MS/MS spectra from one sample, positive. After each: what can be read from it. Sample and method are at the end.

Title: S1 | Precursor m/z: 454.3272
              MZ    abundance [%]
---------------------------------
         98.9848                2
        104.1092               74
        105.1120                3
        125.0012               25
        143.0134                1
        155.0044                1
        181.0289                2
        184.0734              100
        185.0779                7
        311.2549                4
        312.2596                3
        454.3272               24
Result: Probably LPC O-14:0, C22H48NO6P, as [M+H]+. Retention 5.5 min.

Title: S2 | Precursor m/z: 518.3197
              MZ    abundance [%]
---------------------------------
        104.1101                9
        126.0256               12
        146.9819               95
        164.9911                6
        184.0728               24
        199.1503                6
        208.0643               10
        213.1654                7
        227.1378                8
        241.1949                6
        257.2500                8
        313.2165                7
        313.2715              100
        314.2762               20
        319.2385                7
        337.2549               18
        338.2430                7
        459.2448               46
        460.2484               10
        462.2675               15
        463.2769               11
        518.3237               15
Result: Mass differences fit C3H9N to 459.2448. Tentatively the lipid LPC 16:0 (C24H50NO7P, [M+Na]+). Retention 5.8 min.

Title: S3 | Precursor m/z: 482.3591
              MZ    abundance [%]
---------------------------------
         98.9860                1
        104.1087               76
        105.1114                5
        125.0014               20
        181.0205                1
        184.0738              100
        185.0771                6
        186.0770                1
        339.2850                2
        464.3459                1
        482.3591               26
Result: Probably LPC O-16:0, C24H52NO6P, as [M+H]+. Retention 6.1 min.

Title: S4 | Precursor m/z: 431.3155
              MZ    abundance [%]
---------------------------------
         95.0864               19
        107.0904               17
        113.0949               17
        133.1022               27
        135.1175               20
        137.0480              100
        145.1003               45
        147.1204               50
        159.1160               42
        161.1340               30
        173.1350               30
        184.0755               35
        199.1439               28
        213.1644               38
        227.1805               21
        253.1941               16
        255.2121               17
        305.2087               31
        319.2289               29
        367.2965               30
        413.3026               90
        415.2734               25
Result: Mass differences fit H2O to 413.3026, CH2O2 + H2O to 367.2965. Low-mass fragments fit 135.1175 C10H15+, 95.0864 C7H11+. No confident formula. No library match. Retention 5.2 min.

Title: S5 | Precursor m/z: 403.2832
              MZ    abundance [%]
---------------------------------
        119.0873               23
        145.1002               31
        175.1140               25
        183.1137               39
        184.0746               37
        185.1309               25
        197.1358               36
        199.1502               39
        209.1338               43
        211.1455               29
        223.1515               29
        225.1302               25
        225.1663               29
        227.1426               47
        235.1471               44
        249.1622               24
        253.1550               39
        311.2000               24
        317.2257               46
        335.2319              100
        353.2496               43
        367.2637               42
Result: Mass differences fit 2 H2O to 367.2637. No confident formula. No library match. Retention 5.3 min.

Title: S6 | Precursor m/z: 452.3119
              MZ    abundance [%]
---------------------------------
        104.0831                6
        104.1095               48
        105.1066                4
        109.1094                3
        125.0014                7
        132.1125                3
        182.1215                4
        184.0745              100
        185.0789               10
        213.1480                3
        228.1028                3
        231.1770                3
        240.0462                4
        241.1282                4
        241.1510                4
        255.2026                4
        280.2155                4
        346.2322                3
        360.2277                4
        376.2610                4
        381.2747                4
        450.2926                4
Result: Best ion formula, uncertain: C22H47NO6P+. Retention 5.3 min.

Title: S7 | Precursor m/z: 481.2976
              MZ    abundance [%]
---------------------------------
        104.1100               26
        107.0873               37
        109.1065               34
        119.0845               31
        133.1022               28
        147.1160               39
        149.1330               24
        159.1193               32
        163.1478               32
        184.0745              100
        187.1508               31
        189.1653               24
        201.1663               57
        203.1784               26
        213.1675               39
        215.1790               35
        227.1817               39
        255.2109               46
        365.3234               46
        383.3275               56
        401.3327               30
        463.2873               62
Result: Mass differences fit H2O to 463.2873. Ranked ion formulas (unconfirmed): C27H45O5S+, score 0.56. Under C27H45O5S+: main product ions: 463.2873 C27H43O4S+, 201.1663 C12H25S+. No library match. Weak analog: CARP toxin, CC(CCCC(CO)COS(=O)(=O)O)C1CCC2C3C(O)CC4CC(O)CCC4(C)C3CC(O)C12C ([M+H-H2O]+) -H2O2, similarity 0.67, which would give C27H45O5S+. Retention 5.4 min.

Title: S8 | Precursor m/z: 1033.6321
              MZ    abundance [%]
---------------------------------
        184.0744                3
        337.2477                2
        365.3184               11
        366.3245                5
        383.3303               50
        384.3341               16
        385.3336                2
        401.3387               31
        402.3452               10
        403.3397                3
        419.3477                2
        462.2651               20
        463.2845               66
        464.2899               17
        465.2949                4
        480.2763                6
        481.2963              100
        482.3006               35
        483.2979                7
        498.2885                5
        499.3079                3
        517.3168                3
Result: Main product ions: 401.3387 C27H45O2+, 365.3184 C27H41+. Best ion formula, uncertain: C54H97O14S2+. Likely class: Steroids and steroid derivatives. Retention 5.4 min.

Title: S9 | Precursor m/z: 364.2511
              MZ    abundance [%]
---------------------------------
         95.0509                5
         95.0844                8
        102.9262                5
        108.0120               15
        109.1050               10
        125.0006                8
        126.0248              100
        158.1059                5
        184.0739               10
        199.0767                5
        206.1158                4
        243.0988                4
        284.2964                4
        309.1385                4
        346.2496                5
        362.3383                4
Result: Composition C18H38NO4S+; not identified further. A better scan would help confirm this. Much of the strong signal is not assigned to this ion. Retention 6.5 min.

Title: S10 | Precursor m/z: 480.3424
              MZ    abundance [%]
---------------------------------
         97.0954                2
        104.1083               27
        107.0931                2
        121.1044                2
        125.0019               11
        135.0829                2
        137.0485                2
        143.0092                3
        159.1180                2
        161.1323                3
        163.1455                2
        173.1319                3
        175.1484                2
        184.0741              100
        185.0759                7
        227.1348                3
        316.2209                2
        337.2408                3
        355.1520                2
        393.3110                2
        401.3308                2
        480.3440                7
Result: Likely formula C24H50NO6P ([M+H]+, ion C24H51NO6P+). Likely class: Glycerophospholipids. Retention 5.8 min.
Chance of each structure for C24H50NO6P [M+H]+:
  CCCCCCCCCCCCCCCC1OCC(COP(=O)([O-])OCC[N+](C)(C)C)O1 23%
  none of these 77%

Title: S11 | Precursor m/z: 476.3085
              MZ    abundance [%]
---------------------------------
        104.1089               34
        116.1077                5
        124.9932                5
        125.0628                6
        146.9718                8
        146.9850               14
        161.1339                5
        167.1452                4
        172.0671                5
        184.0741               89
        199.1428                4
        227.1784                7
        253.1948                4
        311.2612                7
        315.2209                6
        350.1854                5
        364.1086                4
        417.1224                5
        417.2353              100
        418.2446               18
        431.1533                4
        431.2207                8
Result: Mass differences fit C3H9N to 417.2353. Fragment formulas: 417.2353 C19H39NaO6P+, 311.2612 C19H35O3+, 161.1339 C12H17+, 146.9850 C4H4O4P+, 116.1077 C6H14NO+. Tentatively the lipid LPC O-14:0 (C22H48NO6P, [M+Na]+). Retention 5.5 min.

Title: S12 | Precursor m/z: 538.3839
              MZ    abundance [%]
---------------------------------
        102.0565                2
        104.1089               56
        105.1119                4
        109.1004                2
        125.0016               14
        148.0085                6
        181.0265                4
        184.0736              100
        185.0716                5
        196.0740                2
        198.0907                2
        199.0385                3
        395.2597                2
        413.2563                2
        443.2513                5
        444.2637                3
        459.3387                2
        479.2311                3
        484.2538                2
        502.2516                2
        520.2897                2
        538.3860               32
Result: Likely formula C27H56NO7P ([M+H]+, ion C27H57NO7P+). Likely class: Glycerophospholipids. Retention 6.1 min.

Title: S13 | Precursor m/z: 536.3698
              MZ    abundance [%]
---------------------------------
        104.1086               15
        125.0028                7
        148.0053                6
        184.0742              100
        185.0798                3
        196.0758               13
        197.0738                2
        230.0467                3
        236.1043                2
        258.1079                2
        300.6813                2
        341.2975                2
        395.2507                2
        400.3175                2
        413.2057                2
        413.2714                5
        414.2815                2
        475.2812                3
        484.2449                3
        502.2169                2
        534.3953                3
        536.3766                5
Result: Tentatively the lipid LPC 19:1 (C27H54NO7P, [M+H]+). Retention 6.3 min.

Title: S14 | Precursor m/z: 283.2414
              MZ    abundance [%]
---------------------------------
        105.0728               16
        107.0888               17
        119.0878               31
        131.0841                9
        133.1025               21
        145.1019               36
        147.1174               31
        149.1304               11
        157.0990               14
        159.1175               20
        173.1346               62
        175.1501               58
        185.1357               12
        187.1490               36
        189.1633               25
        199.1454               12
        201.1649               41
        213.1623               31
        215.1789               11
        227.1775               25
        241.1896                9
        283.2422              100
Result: Mass differences fit C4H8 to 227.1775, C5H8 to 215.1789. Composition C21H31+; not identified further. Retention 5.6 min.

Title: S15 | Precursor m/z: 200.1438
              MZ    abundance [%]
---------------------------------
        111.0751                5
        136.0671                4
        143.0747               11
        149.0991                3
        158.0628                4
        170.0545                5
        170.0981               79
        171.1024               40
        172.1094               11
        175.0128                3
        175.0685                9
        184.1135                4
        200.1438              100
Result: Best ion formula, uncertain: C14H18N+. Another ion of the same compound would help confirm this. Retention 5.3 min.

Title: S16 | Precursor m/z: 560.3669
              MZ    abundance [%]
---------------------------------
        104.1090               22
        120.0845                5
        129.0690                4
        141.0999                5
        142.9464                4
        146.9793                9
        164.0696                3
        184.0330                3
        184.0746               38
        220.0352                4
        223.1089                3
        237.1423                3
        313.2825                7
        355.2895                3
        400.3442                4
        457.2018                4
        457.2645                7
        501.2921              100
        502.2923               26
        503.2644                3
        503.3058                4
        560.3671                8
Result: Mass differences fit C3H9N to 501.2921. Likely formula C27H56NO7P ([M+Na]+, ion C27H56NNaO7P+). Likely class: Glycerophospholipids. Retention 6.2 min.

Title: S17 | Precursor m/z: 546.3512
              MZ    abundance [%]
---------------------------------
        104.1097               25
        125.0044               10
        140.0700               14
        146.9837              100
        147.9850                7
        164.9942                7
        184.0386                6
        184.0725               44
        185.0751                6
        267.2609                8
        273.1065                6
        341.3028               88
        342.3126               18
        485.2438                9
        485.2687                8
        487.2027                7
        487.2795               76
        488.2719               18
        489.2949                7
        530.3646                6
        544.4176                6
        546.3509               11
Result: Mass differences fit C3H9N to 487.2795. Main product ions: 488.2719 C22H44NNaO7P+, 487.2795 C23H45NaO7P+, 341.3028 C21H41O3+, 146.9837 C4H4O4P+. Probably LPC 18:0, C26H54NO7P, as [M+Na]+. Retention 6.3 min.

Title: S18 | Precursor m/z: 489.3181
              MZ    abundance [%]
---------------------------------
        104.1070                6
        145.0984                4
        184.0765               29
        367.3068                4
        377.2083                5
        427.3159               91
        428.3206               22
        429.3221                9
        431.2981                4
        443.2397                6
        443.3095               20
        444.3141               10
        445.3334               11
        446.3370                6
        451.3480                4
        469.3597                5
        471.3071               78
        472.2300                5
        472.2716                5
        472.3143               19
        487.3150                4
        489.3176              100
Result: Mass differences fit H2O to 471.3071, CH2O2 to 443.3095. Low-mass fragments fit 104.1070 C5H14NO+. Ranked ion formulas (unconfirmed): C24H45N2O8+, score 0.33; C28H42N4NaO2+, score 0.12; C30H41N4O2+, score 0.12. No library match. Retention 5.2 min.

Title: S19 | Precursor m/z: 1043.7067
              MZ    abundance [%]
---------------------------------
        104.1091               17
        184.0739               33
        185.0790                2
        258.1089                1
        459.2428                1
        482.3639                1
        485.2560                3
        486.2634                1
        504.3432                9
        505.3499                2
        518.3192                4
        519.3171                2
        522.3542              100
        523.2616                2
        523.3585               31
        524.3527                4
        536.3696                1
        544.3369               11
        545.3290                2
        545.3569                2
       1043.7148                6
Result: Composition C52H105N2O14P2+; not identified further. Much of the strong signal is not assigned to this ion. Retention 6.0 min.

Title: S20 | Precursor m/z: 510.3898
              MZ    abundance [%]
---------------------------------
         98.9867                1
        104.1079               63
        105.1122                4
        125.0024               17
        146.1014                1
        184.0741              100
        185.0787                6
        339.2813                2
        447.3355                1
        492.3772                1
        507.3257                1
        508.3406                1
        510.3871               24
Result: Probably LPC O-18:0, C26H56NO6P, as [M+H]+. Retention 6.6 min.

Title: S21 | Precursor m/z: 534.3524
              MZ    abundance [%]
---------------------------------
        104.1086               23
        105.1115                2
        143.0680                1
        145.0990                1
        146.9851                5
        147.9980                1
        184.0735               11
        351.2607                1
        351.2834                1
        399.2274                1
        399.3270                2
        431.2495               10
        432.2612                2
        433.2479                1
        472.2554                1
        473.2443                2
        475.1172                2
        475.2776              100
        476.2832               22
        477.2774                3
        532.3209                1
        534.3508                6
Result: Mass differences fit C3H9N to 475.2776. [M+Na]+ of C25H54NO7P; a weak lead is 1-O-(2-methoxyhexadecyl)-glycerol-3-phosphocholine, CCCCCCCCCCCCCCC(COCC(O)COP(=O)([O-])OCC[N+](C)(C)C)OC or something close to it. Likely class: Glycerophospholipids. Retention 5.8 min.
Chance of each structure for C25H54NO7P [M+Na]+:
  1-O-(2-methoxyhexadecyl)-glycerol-3-phosphocholine, CCCCCCCCCCCCCCC(COCC(O)COP(=O)([O-])OCC[N+](C)(C)C)OC 55%
  CCCCCCCCCCCCCCCC(C)(O)OCC(O)COP(=O)([O-])OCC[N+](C)(C)C 5%
  CCCCCCCCCCCCCCCCOCC(COP(=O)([O-])OCC[N+](C)(C)C)OCO (in silico) 3%
  none of these 37%

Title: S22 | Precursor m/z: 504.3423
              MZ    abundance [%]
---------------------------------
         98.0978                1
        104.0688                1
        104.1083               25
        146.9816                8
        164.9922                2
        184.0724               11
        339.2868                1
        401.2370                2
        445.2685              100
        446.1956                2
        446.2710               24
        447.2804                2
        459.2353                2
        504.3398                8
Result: Mass differences fit C3H9N to 445.2685. Tentatively the lipid LPC O-16:0 (C24H52NO6P, [M+Na]+). Retention 6.0 min.

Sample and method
Source given for the study: animalia
Mass spectrometer: maXis
Preparation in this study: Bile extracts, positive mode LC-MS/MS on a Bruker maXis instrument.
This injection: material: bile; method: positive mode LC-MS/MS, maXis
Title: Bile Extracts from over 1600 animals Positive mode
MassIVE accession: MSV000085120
